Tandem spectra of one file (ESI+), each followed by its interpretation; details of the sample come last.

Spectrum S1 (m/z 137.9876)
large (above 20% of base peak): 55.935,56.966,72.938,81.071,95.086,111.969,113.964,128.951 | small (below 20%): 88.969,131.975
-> Reads as inorganic or metal-containing ion. Confidence 0.80. It comes off at 2.8 min.

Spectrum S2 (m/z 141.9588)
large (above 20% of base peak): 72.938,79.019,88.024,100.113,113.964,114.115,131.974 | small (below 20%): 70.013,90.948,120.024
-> Probably not a sample metabolite as such: iron adduct ion, FeC3H4NO2+. Confidence 0.97. It comes off at 2.9 min.

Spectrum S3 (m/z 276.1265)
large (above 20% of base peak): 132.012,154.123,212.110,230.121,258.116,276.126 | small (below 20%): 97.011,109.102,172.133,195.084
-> Tentatively 2-(7-carboxyheptyl)-1,3-thiazolidine-4-carboxylic acid, O=C(O)CCCCCCCC1NC(C(=O)O)CS1 (C12H21NO4S, [M+H]+). Class: Carboxylic acids and derivatives. Confidence 0.68. It comes off at 2.7 min.
Fragment ions: 276.126: precursor; 258.116: C12H20NO3S+; 230.121: C11H20NO2S+; 212.110: C11H18NOS+; 195.084: C11H15OS+; 172.133: C9H18NO2+; 154.123: C9H16NO+; 132.012: C4H6NO2S+; 109.102: C8H13+; 97.011: C5H5S+
Ranked candidates for C12H21NO4S [M+H]+: 2-(7-carboxyheptyl)-1,3-thiazolidine-4-carboxylic acid, O=C(O)CCCCCCCC1NC(C(=O)O)CS1 68%; something else 32%

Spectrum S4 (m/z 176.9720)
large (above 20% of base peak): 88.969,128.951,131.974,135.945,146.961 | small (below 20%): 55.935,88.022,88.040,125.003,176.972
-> Reads as inorganic or metal-containing ion. Confidence 0.80. It comes off at 2.8 min.

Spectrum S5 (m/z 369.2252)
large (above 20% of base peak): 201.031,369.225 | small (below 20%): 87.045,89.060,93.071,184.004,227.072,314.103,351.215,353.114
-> Best ion formula, uncertain: C18H34NaO6+. This scan alone may not settle the call. It comes off at 2.8 min.

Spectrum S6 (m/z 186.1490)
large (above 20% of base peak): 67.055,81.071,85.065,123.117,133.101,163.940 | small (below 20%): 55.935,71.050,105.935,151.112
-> Likely formula C10H16O2 ([M+NH4]+, ion C10H20NO2+). Confidence 0.80. It comes off at 3.0 min.
Fragment ions: 151.112: C10H15O+; 133.101: C10H13+; 123.117: C9H15+; 85.065: C5H9O+; 81.071: C6H9+; 71.050: C4H7O+; 67.055: C5H7+

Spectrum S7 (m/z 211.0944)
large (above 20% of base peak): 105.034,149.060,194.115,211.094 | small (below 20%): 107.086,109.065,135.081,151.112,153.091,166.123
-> Best ion formula, uncertain: C9H16NaO4+. This scan alone may not settle the call. It comes off at 3.0 min.

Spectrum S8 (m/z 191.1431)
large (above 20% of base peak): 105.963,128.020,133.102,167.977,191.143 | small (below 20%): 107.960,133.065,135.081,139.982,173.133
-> The ion is C13H19O+. Some main peaks are unassigned, so the spectrum may be mixed. It comes off at 2.9 min.

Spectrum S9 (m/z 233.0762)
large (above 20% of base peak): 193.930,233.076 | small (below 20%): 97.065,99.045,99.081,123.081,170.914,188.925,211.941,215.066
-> Neutral losses: H2O to 215.066. By mass alone: 99.045 C5H7O2+. It comes off at 3.1 min.

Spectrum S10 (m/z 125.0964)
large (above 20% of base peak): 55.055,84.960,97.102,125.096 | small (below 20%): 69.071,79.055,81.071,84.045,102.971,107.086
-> Likely formula C8H12O ([M+H]+, ion C8H13O+). It comes off at 3.0 min.

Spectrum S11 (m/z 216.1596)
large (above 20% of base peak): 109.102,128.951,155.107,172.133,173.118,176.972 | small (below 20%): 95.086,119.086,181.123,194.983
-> Best ion formula, uncertain: C11H22NO3+. Confidence 0.78. It comes off at 3.1 min.
Fragment ions: 181.123: C11H17O2+; 173.118: C9H17O3+; 172.133: C9H18NO2+; 155.107: C9H15O2+; 119.086: C9H11+; 109.102: C8H13+; 95.086: C7H11+

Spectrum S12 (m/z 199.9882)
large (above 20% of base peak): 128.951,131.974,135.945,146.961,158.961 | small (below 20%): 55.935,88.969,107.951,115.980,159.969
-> Reads as inorganic or metal-containing ion. Confidence 0.80. It comes off at 2.9 min.

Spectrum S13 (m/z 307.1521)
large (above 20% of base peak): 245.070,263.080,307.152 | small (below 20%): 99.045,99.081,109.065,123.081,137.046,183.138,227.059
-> Best ion formula, uncertain: C15H24NaO5+. Some main peaks are unassigned, so the spectrum may be mixed. It comes off at 3.1 min.

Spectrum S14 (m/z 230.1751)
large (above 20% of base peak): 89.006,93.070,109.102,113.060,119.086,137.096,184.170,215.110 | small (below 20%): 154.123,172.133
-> The ion is C12H24NO3+. Confidence 0.97. It comes off at 2.6 min.
Fragment ions: 184.170: C11H22NO+; 172.133: C9H18NO2+; 154.123: C9H16NO+; 137.096: C9H13O+; 119.086: C9H11+; 113.060: C6H9O2+; 109.102: C8H13+; 93.070: C7H9+

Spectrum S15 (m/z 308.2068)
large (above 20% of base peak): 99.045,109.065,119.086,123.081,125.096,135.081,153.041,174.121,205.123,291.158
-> Best ion formula, uncertain: C14H30NO6+. This scan alone may not settle the call. Confidence 0.76. It comes off at 2.8 min.
Fragment ions: 205.123: C13H17O2+; 153.041: C4H9O6+; 135.081: C9H11O+; 125.096: C8H13O+; 123.081: C8H11O+; 119.086: C9H11+; 109.065: C7H9O+; 99.045: C5H7O2+

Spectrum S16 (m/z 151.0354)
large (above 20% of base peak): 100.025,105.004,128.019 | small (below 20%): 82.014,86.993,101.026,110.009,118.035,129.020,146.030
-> Probably not a sample metabolite as such: magnesium adduct ion, MgC5H7N2O2+. Confidence 0.79. It comes off at 3.1 min.

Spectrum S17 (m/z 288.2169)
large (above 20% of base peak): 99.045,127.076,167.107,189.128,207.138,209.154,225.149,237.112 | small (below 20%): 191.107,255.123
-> Likely formula C15H26O4 ([M+NH4]+, ion C15H30NO4+). Confidence 0.78. It comes off at 2.6 min.
Fragment ions: 225.149: C13H21O3+; 209.154: C13H21O2+; 207.138: C13H19O2+; 189.128: C13H17O+; 127.076: C7H11O2+; 99.045: C5H7O2+

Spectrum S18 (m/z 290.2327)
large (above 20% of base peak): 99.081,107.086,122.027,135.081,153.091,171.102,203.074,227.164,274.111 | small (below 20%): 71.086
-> Likely formula C15H28O4 ([M+NH4]+, ion C15H32NO4+). Some main peaks are unassigned, so the spectrum may be mixed. It comes off at 2.8 min.

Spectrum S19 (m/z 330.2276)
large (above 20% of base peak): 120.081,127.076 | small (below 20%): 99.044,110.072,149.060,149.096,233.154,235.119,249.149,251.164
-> Best ion formula, uncertain: C17H32NO5+. Confidence 0.86. It comes off at 2.7 min.
Fragment ions: 251.164: C15H23O3+; 249.149: C15H21O3+; 233.154: C15H21O2+; 149.096: C10H13O+; 149.060: C9H9O2+; 127.076: C7H11O2+; 120.081: C8H10N+; 99.044: C5H7O2+

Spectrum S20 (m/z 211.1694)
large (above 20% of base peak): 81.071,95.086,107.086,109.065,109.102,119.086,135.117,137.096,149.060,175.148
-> Likely formula C13H22O2 ([M+H]+, ion C13H23O2+). Confidence 0.81. It comes off at 3.0 min.
Fragment ions: 175.148: C13H19+; 137.096: C9H13O+; 135.117: C10H15+; 109.102: C8H13+; 109.065: C7H9O+; 107.086: C8H11+; 95.086: C7H11+; 81.071: C6H9+

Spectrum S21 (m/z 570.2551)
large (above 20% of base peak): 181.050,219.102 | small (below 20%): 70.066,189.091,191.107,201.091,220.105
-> [M+NH4]+ of C27H36O12; a weak lead is 5'-Methoxyisolariciresinol 3alpha-O-beta-glucopyranoside, COc1cc2c(cc1O)C(c1cc(OC)c(O)c(OC)c1)C(COC1OC(CO)C(O)C(O)C1O)C(CO)C2 or something close to it. Class: Lignan glycosides. Confidence 0.53. It comes off at 2.7 min.
Fragment ions: 219.102: C13H15O3+; 189.091: C12H13O2+; 181.050: C9H9O4+
Ranked candidates for C27H36O12 [M+NH4]+: 5'-Methoxyisolariciresinol 3alpha-O-beta-glucopyranoside, COc1cc2c(cc1O)C(c1cc(OC)c(O)c(OC)c1)C(COC1OC(CO)C(O)C(O)C1O)C(CO)C2 17%; Lyoniside, COc1cc(C2c3c(cc(OC)c(O)c3OC)CC(CO)C2COC2OCC(O)C(O)C2O)cc(OC)c1O 13%; something else 70%

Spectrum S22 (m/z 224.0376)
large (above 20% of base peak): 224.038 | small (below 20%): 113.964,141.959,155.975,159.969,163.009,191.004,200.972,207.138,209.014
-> Best ion formula, uncertain: C10H10NO3S+. Confidence 0.50. It comes off at 2.7 min.
Fragment ions: 224.038: precursor; 209.014: C9H7NO3S+•; 191.004: C9H5NO2S+•; 163.009: C8H5NOS+•; 113.964: C3NO2S+

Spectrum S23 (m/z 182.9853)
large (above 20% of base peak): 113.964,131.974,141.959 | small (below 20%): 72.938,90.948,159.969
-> Reads as inorganic or metal-containing ion. Confidence 0.80. It comes off at 2.8 min.

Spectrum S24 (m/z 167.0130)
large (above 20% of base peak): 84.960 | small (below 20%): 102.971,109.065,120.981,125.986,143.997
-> Reads as inorganic or metal-containing ion. Confidence 0.80. It comes off at 2.7 min.

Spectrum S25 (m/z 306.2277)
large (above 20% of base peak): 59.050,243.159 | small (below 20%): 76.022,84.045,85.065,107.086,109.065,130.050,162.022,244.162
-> Likely formula C15H28O5 ([M+NH4]+, ion C15H32NO5+). Confidence 0.74. It comes off at 2.7 min.
Fragment ions: 243.159: C13H23O4+; 109.065: C7H9O+; 107.086: C8H11+; 85.065: C5H9O+; 59.050: C3H7O+

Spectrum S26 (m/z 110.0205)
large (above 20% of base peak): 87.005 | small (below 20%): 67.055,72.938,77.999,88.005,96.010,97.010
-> Probably not a sample metabolite as such: magnesium adduct ion, MgC2H4N3O+. This scan alone may not settle the call. Confidence 0.89. It comes off at 2.6 min.

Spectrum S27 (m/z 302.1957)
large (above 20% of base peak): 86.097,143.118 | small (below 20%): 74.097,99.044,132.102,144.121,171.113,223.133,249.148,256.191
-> Best ion formula, uncertain: C15H28NO5+. This scan alone may not settle the call. Some main peaks are unassigned, so the spectrum may be mixed. It comes off at 2.6 min.

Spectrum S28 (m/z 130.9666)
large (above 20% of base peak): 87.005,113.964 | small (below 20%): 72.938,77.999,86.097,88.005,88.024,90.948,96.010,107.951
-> Probably not a sample metabolite as such: iron adduct ion, FeC2H5NO2+. This scan alone may not settle the call. Confidence 0.95. It comes off at 2.7 min.

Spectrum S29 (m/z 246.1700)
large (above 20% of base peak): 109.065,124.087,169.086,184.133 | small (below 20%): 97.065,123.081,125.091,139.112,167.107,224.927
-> The ion is C12H24NO4+. It comes off at 2.9 min.

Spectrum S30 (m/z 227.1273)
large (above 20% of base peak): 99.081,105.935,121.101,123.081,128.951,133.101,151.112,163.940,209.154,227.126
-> The ion is C12H19O4+. This scan alone may not settle the call. Confidence 0.96. It comes off at 2.7 min.
Fragment ions: 227.126: precursor; 151.112: C10H15O+; 133.101: C10H13+; 123.081: C8H11O+; 121.101: C9H13+; 99.081: C6H11O+

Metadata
Organism: Homo sapiens
Instrument: Q Exactive
Study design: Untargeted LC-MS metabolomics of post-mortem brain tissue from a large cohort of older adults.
Material: brain tissue
Study: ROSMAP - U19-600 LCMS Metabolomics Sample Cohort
